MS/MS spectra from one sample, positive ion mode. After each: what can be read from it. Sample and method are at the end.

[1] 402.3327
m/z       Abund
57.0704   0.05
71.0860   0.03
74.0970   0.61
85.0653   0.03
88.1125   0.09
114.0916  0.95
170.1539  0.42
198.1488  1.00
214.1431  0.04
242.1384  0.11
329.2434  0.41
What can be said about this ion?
Formula candidates: C21H44N3O4+ (74% of fragment height). Low-mass fragments fit 170.1539 C10H20NO+, 114.0916 C6H12NO+, 88.1125 C5H14N+, 74.0970 C4H12N+, 57.0704 C4H9+. It comes off at 5.5 min.

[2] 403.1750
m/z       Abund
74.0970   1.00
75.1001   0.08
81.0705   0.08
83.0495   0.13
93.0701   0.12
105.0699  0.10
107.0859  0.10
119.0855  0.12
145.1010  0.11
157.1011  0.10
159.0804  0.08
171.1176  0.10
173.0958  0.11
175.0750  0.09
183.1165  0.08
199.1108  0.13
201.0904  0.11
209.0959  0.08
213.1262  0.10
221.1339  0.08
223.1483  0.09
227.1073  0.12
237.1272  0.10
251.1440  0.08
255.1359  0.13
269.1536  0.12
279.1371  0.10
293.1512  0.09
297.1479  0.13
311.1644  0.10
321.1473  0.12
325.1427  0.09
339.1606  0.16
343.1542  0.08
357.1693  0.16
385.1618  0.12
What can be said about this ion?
Ion formula C22H27O7+; adduct and structure open. It comes off at 5.5 min.

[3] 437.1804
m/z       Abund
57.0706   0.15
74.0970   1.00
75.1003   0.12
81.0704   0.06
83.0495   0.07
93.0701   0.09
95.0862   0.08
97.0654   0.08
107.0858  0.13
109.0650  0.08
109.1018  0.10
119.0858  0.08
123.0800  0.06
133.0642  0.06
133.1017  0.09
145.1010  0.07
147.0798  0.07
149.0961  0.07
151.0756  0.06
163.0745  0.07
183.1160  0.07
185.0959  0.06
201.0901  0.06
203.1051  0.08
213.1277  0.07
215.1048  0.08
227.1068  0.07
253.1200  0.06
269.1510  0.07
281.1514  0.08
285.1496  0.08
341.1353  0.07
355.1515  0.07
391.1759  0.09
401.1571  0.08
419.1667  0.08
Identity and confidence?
Ion formula C22H29O9+; adduct and structure open. This scan alone may not settle the call. Some main peaks are unassigned, so the spectrum may be mixed. It comes off at 5.5 min.

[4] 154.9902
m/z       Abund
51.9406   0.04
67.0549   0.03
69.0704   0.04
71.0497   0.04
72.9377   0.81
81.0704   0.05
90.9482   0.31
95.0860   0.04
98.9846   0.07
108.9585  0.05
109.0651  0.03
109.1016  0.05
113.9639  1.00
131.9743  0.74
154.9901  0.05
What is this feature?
Likely inorganic or metal-containing ion. (p = 0.80). It comes off at 5.6 min.

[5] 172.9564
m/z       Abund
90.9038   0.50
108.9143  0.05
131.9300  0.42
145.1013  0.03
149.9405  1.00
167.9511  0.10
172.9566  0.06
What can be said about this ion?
Likely inorganic or metal-containing ion. (p = 0.80). It comes off at 5.7 min.

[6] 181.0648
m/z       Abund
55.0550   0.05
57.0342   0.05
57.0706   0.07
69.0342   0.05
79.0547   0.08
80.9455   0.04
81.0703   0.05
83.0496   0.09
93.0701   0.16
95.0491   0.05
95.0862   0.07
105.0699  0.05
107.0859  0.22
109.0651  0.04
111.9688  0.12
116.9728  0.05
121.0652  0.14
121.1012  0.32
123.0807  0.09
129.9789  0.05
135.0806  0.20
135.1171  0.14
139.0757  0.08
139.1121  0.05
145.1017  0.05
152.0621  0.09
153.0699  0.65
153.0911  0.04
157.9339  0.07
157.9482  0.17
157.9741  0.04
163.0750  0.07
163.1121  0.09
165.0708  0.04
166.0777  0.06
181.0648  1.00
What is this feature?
Best ion formula, uncertain: C13H9O+. It comes off at 5.7 min.

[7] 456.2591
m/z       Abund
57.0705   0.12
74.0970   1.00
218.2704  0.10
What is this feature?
Formula candidates: C23H38NO8+ (49% of fragment height). Low-mass fragments fit 74.0970 C4H12N+. It comes off at 5.8 min.

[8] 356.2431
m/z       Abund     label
57.0705   0.13      C4H9+
74.0970   1.00      C4H12N+
98.0968   0.07      C6H12N+
293.1400  0.03
Best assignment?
Best ion formula, uncertain: C19H34NO5+. (p = 0.57). It comes off at 5.8 min.

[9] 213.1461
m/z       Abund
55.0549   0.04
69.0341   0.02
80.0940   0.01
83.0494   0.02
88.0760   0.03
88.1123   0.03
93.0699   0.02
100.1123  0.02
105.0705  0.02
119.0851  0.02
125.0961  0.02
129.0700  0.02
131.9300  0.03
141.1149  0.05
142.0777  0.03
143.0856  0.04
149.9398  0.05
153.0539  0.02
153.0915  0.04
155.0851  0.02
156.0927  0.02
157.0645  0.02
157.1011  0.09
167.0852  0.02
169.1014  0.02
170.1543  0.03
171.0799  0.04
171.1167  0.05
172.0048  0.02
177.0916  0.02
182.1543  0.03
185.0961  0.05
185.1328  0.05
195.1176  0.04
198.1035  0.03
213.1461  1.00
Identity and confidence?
Ion formula C10H22NaO3+; adduct and structure open. Another ion of the same compound would help confirm this. It comes off at 5.8 min.

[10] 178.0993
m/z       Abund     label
55.0185   0.10      C3H3O+
55.0549   0.65      C4H7+
57.0706   0.33      C4H9+
58.0658   0.03
67.0549   0.05      C5H7+
69.0341   0.08      C4H5O+
69.0705   0.12      C5H9+
72.0450   0.06      C3H6NO+
79.0548   0.06      C6H7+ (loss of C2H10ClNO)
81.0704   0.08      C6H9+ (loss of C2H8ClNO)
83.0497   0.05      C5H7O+ (loss of C3H10ClN)
83.0860   0.91      C6H11+ (loss of C2H6ClNO)
86.0605   0.19      C4H8NO+ (loss of C4H9Cl)
88.0762   0.05      C4H10NO+ (loss of C4H7Cl)
97.1016   0.89      C7H13+ (loss of CH4ClNO)
100.0761  0.13      C5H10NO+ (loss of C3H7Cl)
100.1124  0.16      C6H14N+ (loss of C2H3ClO)
107.0858  0.13
125.0962  0.37
142.1226  0.11      C8H16NO+ (loss of HCl)
178.0992  1.00      C8H17ClNO+ (precursor)
Best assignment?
C8H17ClNO+; most likely C8H16ClNO as [M+H]+. No structure assigned. (p = 0.89). It comes off at 5.8 min.
Chance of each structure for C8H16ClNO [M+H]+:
8-chlorooctanamide, NC(=O)CCCCCCCCl: 0.34
3-chlorooctanamide, CCCCCC(Cl)CC(N)=O: 0.06
other: 0.60

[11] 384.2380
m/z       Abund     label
57.0705   0.11      C4H9+
74.0970   1.00      C4H12N+
177.0895  0.04
303.1575  0.04
303.3254  0.04
321.1689  0.04
331.1506  0.03
349.1637  0.03
What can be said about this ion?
Best ion formula, uncertain: C20H34NO6+. This scan alone may not settle the call. (p = 0.76). It comes off at 5.9 min.

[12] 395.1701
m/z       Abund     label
57.0706   0.16      C4H9+
69.0706   0.11      C5H9+
74.0970   1.00
75.1005   0.13
95.0859   0.12      C7H11+
119.0857  0.14      C9H11+
121.1015  0.12      C9H13+
123.0808  0.10      C8H11O+
133.0652  0.11      C9H9O+
133.1009  0.10      C10H13+
135.0803  0.09      C9H11O+
149.0962  0.10      C10H13O+
151.1121  0.10      C10H15O+
157.1012  0.15      C12H13+
159.0808  0.09      C11H11O+
159.1166  0.10      C12H15+
161.0961  0.09      C11H13O+
171.1163  0.12      C13H15+
173.0962  0.15      C12H13O+
183.1172  0.12      C14H15+
187.1119  0.09      C13H15O+
189.0914  0.09      C12H13O2+
189.1266  0.11
203.1063  0.09      C13H15O2+
218.0418  0.40      C8H10O7+•
225.1270  0.11
231.0991  0.09
243.1373  0.10
285.1487  0.10      C18H21O3+
295.1324  0.09
299.1253  0.11
303.1597  0.11      C18H23O4+ (loss of C2H4O4)
303.3265  0.09
313.1440  0.16      C19H21O4+ (loss of CH6O4)
331.1543  0.13      C19H23O5+ (loss of CH2O2 + H2O)
395.1681  0.11      C20H27O8+ (precursor)
Best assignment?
Best ion formula, uncertain: C20H27O8+. (p = 0.68). It comes off at 5.9 min.

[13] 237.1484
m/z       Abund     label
81.0701   0.07      C6H9+
83.0498   0.06      C5H7O+
93.0704   0.12      C7H9+
95.0497   0.07      C6H7O+
95.0861   0.08      C7H11+
99.0442   0.07      C5H7O2+
105.0699  0.09      C8H9+
107.0858  0.12      C8H11+
109.0652  0.13      C7H9O+
119.0859  0.10      C9H11+
121.0649  0.09      C8H9O+
121.1015  0.13      C9H13+
123.0808  0.06      C8H11O+
131.0855  0.07      C10H11+
133.1016  0.09      C10H13+
135.0812  0.13      C9H11O+
135.1171  0.07      C10H15+
137.0600  0.09      C8H9O2+
144.0934  0.06      C11H12+•
145.1011  0.11      C11H13+ (loss of C3H8O3)
149.0963  0.09      C10H13O+ (loss of C4H8O2)
151.0753  0.09      C9H11O2+ (loss of C5H10O)
151.1120  0.06      C10H15O+ (loss of C4H6O2)
159.1168  0.40      C12H15+ (loss of C2H6O3)
163.0752  0.17      C10H11O2+ (loss of C4H10O)
173.1326  0.08      C13H17+ (loss of CH2O2 + H2O)
177.0914  0.08      C11H13O2+ (loss of C3H8O)
177.1276  0.16      C12H17O+ (loss of C2H4O2)
179.1069  0.10      C11H15O2+ (loss of C3H6O)
179.1429  0.18      C12H19O+ (loss of C2H2O2)
181.0858  0.25      C10H13O3+ (loss of C4H8)
191.1068  0.09      C12H15O2+ (loss of C2H6O)
191.1433  0.14      C13H19O+ (loss of CH2O2)
213.9232  0.06
219.1383  0.23      C14H19O2+ (loss of H2O)
237.1490  1.00      C14H21O3+ (precursor)
What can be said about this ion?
C14H21O3+; most likely C14H20O3 as [M+H]+. No structure assigned. (p = 0.87). It comes off at 5.9 min.

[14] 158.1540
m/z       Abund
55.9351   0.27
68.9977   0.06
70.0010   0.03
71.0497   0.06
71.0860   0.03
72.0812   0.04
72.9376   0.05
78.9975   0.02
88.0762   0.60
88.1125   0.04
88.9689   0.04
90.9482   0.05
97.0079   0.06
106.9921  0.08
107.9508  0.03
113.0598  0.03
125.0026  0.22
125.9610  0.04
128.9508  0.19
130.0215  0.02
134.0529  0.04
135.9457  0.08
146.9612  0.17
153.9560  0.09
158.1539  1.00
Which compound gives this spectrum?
C9H20NO+; most likely C9H19NO as [M+H]+. No structure assigned. It comes off at 6.0 min.

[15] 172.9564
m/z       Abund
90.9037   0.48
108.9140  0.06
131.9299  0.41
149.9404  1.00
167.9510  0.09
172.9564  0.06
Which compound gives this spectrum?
Likely inorganic or metal-containing ion. (p = 0.80). It comes off at 6.1 min.

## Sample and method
Source given for the study: environmental samples
Instrument: Q Exactive
Material: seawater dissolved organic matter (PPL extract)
Setting: shipboard incubation experiment
Method: LC-MS/MS positive mode, Q Exactive
Title: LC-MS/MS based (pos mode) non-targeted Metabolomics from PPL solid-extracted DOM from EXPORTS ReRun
